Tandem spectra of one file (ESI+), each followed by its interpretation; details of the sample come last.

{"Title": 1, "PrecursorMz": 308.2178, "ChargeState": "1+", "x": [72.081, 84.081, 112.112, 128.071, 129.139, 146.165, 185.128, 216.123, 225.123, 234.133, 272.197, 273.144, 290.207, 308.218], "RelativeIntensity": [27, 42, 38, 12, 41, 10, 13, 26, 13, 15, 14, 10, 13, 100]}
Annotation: Tentative composition C13H30N3O5+. The call may need more than this one scan. Confidence 0.63. tR 0.2 min.
Peak formulas, by exact mass: 72.081 C4H10N+; 84.081 C5H10N+; 112.112 C7H14N+; 128.071 C6H10NO2+; 129.139 C7H17N2+; 146.165 C7H20N3+; 216.123 C10H18NO4+ loss of C3H12N2O; 234.133 C10H20NO5+ loss of C3H10N2; 272.197 C13H26N3O3+ loss of 2 H2O; 290.207 C13H28N3O4+ loss of H2O; 308.218 precursor

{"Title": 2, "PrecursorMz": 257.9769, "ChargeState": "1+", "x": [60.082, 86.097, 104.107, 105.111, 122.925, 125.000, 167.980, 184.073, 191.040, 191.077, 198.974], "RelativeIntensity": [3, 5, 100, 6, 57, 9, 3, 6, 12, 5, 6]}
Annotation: Reads as inorganic or metal-containing ion. This scan alone may not settle the call. Confidence 0.78. tR 0.2 min.

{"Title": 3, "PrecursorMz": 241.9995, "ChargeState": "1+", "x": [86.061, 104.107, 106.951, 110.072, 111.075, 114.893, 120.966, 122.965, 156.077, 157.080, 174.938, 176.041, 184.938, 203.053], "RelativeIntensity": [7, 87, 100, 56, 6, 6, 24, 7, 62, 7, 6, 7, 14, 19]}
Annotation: Reads as inorganic or metal-containing ion. This scan alone may not settle the call. Confidence 0.78. tR 0.2 min.

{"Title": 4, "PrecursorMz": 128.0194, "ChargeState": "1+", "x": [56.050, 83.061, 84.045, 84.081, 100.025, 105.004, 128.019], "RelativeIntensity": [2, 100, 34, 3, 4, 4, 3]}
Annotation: Unknown. tR 0.2 min.

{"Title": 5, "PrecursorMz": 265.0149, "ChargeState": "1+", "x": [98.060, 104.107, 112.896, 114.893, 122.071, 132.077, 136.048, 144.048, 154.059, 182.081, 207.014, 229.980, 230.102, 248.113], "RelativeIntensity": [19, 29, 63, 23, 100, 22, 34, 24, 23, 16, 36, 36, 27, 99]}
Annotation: Fragments with one fitting formula: 98.060 C5H8NO+. tR 0.2 min.

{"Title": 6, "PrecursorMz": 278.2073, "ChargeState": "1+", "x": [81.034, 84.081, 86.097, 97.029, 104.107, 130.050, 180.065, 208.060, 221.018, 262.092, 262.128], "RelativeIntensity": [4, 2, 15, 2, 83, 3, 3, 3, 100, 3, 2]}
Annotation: Tentative composition C12H28N3O4+. Another ion of the same compound would help confirm this. Much of the strong signal is not assigned to this ion. tR 0.2 min.

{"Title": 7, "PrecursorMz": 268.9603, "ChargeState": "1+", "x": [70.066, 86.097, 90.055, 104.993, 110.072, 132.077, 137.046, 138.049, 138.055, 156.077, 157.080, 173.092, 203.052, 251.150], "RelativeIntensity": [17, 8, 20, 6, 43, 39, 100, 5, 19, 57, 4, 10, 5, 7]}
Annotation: Not annotated. tR 0.2 min.

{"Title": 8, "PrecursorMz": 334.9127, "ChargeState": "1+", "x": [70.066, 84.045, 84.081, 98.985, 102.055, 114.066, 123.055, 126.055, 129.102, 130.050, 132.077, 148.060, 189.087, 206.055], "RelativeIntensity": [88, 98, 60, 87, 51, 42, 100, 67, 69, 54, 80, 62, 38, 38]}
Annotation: Reads as inorganic or metal-containing ion. This scan alone may not settle the call. Confidence 0.56. tR 0.3 min.

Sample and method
Organism or sample type: Homo sapiens
Acquired on: Q Exactive
Study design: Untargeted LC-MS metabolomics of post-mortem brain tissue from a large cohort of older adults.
Material: brain tissue
Study: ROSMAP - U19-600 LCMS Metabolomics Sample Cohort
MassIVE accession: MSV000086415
